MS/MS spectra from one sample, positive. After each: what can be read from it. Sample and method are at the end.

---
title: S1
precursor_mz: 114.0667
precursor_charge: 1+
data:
  108.3242: 0.065
  102.7664: 0.146
  68.3242: 0.111
  46.9954: 0.065
  46.0317: 0.098
  44.0495: 1.000  # C2H6N+ (loss of C2H2N2O)
  40.8949: 0.073
ID: Best ion formula, uncertain: C4H8N3O+. RT 0.2 min.
Structure candidates for C4H7N3O [M+H]+, most likely first: Creatinine, CN1CC(=O)NC1=N: 34%; none of these: 66%

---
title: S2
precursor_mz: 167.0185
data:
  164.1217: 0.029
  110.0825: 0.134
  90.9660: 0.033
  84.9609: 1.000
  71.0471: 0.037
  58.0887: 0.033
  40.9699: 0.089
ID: Reads as inorganic or metal-containing ion. This scan alone may not settle the call. RT 0.2 min.

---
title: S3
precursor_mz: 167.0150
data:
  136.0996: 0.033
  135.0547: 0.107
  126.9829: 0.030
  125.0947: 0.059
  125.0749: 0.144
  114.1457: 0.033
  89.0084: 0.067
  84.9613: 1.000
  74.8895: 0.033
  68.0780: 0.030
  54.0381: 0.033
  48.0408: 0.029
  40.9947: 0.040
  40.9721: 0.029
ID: Reads as inorganic or metal-containing ion. This scan alone may not settle the call. RT 0.4 min.

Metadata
Preparation in this study: Urine frozen at -80 C; analysed by Q-TOF LC-MS/MS in positive mode; pooled group samples injected at two volumes.
This injection: run type: pooled QC; method: Q-TOF LC-MS/MS positive mode
Data set: Metabolomics Workbench ST000329 - GNPS - Minimal change disease and focal segmental sclerosis in urine
